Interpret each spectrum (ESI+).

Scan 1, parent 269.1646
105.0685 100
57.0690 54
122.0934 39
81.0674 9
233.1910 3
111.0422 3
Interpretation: Tentatively 1,3-Diphenethylurea, O=C(NCCc1ccccc1)NCCc1ccccc1 or a related isomer (C17H20N2O, [M+H]+). Likely class: Benzene and substituted derivatives. Elutes at 1657 s.
Chance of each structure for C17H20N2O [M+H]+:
26% 1,3-Diphenethylurea, O=C(NCCc1ccccc1)NCCc1ccccc1
74% something else

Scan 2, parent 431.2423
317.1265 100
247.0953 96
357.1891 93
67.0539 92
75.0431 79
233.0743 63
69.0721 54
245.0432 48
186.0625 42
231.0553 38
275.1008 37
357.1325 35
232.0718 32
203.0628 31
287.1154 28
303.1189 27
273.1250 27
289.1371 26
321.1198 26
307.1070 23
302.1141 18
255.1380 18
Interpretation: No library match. Formula: undetermined. Low-mass fragments fit 75.0431 C3H7O2+. Elutes at 1648 s.

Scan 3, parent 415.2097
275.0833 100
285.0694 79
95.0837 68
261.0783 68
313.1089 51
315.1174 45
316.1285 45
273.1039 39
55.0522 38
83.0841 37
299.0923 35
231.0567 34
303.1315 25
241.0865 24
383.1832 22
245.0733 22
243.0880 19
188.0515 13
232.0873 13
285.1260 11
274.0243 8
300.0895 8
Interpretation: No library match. Formula: undetermined. Losses from the precursor: CH4O to 383.1832. Low-mass fragments fit 83.0841 C6H11+. Elutes at 1672 s.

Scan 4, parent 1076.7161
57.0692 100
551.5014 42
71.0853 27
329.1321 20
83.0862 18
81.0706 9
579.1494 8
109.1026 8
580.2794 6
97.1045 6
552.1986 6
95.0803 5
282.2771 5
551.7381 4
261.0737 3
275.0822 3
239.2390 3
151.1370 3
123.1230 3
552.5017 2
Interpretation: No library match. Formula: undetermined. Low-mass fragments fit 109.1026 C8H13+, 83.0862 C6H11+, 81.0706 C6H9+, 71.0853 C5H11+, 57.0692 C4H9+. Elutes at 1670 s.

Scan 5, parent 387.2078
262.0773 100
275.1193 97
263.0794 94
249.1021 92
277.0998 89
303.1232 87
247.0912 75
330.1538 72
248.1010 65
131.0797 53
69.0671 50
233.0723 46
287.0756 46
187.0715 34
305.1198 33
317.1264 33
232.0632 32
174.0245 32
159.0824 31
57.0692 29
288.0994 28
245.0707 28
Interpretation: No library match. Formula: undetermined. Low-mass fragments fit 131.0797 C5H11N2O2+, 57.0692 C4H9+. Elutes at 1673 s.

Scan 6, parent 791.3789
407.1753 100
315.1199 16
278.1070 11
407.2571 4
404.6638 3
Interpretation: Tentative composition C46H56NaO10+. Elutes at 1667 s.

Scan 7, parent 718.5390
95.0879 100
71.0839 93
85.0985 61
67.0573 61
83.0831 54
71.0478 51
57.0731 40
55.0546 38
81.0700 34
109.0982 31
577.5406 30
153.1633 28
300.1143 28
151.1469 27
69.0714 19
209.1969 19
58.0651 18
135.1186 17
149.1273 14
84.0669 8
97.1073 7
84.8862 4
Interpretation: Composition C39H77NO8P+; not identified further. Likely class: Glycerophospholipids. Elutes at 1663 s.

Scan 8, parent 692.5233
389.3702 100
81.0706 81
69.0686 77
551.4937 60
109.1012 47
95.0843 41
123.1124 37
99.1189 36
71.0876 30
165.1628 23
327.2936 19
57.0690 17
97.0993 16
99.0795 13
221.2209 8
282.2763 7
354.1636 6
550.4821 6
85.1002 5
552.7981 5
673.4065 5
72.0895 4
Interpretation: Composition C37H75NO8P+; not identified further. Likely class: Glycerophospholipids. Elutes at 1680 s.

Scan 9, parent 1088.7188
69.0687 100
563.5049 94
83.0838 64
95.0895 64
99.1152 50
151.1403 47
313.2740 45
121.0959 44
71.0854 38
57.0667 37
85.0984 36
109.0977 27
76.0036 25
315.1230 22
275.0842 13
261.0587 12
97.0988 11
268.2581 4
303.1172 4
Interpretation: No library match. Formula: undetermined. Low-mass fragments fit 99.1152 C7H15+, 83.0838 C6H11+, 71.0854 C5H11+, 69.0687 C5H9+. Elutes at 1671 s.

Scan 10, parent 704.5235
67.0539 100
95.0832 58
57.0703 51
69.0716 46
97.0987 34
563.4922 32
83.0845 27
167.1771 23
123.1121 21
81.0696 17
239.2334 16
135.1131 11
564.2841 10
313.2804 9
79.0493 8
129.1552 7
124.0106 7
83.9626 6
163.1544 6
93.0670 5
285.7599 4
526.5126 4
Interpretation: C38H75NO8P+; most likely C38H71O8P as [M+NH4]+. No structure assigned. Likely class: Glycerophospholipids. Elutes at 1682 s.
Chance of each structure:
14% CCCCC=CCCCCCCCCCC(=O)OC(COC(=O)CCCCCCCCCC=CCCCCCC)COP(=O)(O)OC as [M+NH4]+
4% CCCCCCCCCCCCCCCC(=O)OCC(COP(=O)(O)OCCN)OC(=O)CCCCCCCC1CC1CCCCCC as [M+H]+
3% CCCCCCC=CCCCCCCCC(=O)OCC(COP(=O)(O)OC)OC(=O)CCCCCCCC=CCCCCCCCC as [M+NH4]+
79% something else

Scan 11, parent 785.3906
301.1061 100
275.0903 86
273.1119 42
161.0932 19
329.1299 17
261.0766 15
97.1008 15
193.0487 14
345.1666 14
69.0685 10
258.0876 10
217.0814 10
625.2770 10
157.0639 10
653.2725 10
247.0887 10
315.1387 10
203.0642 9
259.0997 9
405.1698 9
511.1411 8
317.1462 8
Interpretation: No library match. Formula: undetermined. Low-mass fragments fit 97.1008 C7H13+, 69.0685 C5H9+. Elutes at 1676 s.

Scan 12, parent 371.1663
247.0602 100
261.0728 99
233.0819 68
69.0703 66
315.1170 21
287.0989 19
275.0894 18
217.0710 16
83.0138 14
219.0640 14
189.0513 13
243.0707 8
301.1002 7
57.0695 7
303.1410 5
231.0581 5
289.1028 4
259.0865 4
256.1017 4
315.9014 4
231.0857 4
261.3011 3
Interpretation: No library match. Formula: undetermined. Low-mass fragments fit 83.0138 C4H3O2+, 69.0703 C5H9+, 57.0695 C4H9+. Elutes at 1632 s.

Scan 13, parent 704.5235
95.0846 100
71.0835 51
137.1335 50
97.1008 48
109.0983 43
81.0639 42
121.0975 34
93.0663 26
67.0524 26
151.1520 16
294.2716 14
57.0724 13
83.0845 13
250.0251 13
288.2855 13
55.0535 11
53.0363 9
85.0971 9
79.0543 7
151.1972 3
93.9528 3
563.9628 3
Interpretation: C38H75NO8P+; most likely C38H71O8P as [M+NH4]+. No structure assigned. Elutes at 1680 s.

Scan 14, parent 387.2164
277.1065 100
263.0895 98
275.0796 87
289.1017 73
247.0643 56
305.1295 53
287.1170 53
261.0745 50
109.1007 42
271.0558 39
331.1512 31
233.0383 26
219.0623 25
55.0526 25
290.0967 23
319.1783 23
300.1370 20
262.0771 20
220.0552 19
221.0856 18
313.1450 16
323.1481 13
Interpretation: Tentative composition C23H31O5+. Some main peaks are unassigned, so the spectrum may be mixed. Elutes at 1662 s.

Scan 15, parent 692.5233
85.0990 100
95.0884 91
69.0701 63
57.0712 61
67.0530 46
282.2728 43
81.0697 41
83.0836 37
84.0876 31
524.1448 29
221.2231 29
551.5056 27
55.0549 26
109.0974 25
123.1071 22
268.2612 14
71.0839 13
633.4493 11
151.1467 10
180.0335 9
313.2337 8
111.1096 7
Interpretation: Composition C37H75NO8P+; not identified further. Some main peaks are unassigned, so the spectrum may be mixed. Elutes at 1692 s.

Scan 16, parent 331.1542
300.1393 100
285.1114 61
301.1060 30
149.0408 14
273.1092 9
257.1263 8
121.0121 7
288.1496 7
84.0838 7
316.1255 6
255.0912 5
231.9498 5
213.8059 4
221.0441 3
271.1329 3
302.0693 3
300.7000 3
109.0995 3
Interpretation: C19H23O5+; most likely C19H22O5 as [M+H]+. No structure assigned. Some main peaks are unassigned, so the spectrum may be mixed. Elutes at 1631 s.

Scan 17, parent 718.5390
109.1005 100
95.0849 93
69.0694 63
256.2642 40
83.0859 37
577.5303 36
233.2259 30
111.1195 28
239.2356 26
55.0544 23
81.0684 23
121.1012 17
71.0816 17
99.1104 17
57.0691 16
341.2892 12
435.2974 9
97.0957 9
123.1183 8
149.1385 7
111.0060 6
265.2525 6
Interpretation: C39H77NO8P+; most likely C39H76NO8P as [M+H]+. No structure assigned. Likely class: Glycerophospholipids. Elutes at 1652 s.

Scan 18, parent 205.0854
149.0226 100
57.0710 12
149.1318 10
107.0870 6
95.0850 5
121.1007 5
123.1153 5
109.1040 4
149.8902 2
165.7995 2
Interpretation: [M+H-H2O]+ of C12H14O4; best candidate, uncertain: Monobutyl phthalate, CCCCOC(=O)c1ccccc1C(=O)O. Likely class: Benzene and substituted derivatives. Elutes at 1635 s.
Chance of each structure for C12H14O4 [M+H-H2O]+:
55% Monobutyl phthalate, CCCCOC(=O)c1ccccc1C(=O)O
45% something else

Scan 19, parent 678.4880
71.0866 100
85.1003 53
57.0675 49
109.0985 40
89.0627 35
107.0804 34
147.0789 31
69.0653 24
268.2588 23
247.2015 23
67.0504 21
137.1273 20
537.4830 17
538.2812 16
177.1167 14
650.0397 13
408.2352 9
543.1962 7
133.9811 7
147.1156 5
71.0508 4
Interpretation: Tentative composition C36H71NO8P+. What was isolated is the M+2 isotope of that ion. Elutes at 1640 s.

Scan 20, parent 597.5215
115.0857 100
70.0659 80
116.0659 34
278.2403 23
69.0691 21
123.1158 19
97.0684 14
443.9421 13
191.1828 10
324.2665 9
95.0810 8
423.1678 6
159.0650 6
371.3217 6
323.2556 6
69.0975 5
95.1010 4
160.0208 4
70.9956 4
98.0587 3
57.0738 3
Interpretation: C35H69N2O5+; most likely C35H68N2O5 as [M+H]+. No structure assigned. Elutes at 1691 s.
Chance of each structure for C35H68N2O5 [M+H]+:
35% 5-amino-2-(9-decanoyloxyicosanoylamino)pentanoic acid, CCCCCCCCCCCC(CCCCCCCC(=O)NC(CCCN)C(=O)O)OC(=O)CCCCCCCCC
6% 5-amino-2-(9-undecanoyloxynonadecanoylamino)pentanoic acid, CCCCCCCCCCC(=O)OC(CCCCCCCCCC)CCCCCCCC(=O)NC(CCCN)C(=O)O
6% CCCCCCCCCCCCCCCC(=O)OC(CCCCCC)CCCCCCC(=O)NC(CCCN)C(=O)O
5% 5-amino-2-(9-dodecanoyloxyoctadecanoylamino)pentanoic acid, CCCCCCCCCCCC(=O)OC(CCCCCCCCC)CCCCCCCC(=O)NC(CCCN)C(=O)O
4% 5-amino-2-(7-icosanoyloxydecanoylamino)pentanoic acid, CCCCCCCCCCCCCCCCCCCC(=O)OC(CCC)CCCCCC(=O)NC(CCCN)C(=O)O
44% something else

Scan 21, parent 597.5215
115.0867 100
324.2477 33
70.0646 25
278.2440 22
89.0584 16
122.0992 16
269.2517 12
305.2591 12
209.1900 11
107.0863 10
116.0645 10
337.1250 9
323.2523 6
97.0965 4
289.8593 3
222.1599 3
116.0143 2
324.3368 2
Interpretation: Tentative composition C35H69N2O5+. A better scan would help confirm this. Elutes at 1688 s.
Chance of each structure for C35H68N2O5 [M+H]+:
22% 5-amino-2-(9-decanoyloxyicosanoylamino)pentanoic acid, CCCCCCCCCCCC(CCCCCCCC(=O)NC(CCCN)C(=O)O)OC(=O)CCCCCCCCC
4% 5-amino-2-(9-undecanoyloxynonadecanoylamino)pentanoic acid, CCCCCCCCCCC(=O)OC(CCCCCCCCCC)CCCCCCCC(=O)NC(CCCN)C(=O)O
4% CCCCCCCCCCCCCCCC(=O)OC(CCCCCC)CCCCCCC(=O)NC(CCCN)C(=O)O
3% 5-amino-2-(9-dodecanoyloxyoctadecanoylamino)pentanoic acid, CCCCCCCCCCCC(=O)OC(CCCCCCCCC)CCCCCCCC(=O)NC(CCCN)C(=O)O
3% 5-amino-2-(7-icosanoyloxydecanoylamino)pentanoic acid, CCCCCCCCCCCCCCCCCCCC(=O)OC(CCC)CCCCCC(=O)NC(CCCN)C(=O)O
64% something else

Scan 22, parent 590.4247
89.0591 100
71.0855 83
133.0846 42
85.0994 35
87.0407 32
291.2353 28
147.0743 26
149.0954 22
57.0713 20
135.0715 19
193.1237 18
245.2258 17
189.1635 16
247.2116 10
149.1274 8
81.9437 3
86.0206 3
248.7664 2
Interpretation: [M+NH4]+ of C31H56O9, probably CCCCCCCCCc1ccc(OCCOCCOCCOCCOCCOCCOCCOCCO)cc1. Elutes at 1641 s.
Chance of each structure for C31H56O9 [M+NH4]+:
70% CCCCCCCCCc1ccc(OCCOCCOCCOCCOCCOCCOCCOCCO)cc1
30% something else

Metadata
Sample origin: Streptomyces sp.
MS platform: 6530A Q-TOF LC/MS
Latitude and longitude as deposited: 18.06 N, 89.48 W
Strain: KL118A
Study: Mexican Actinobacterial Isolates
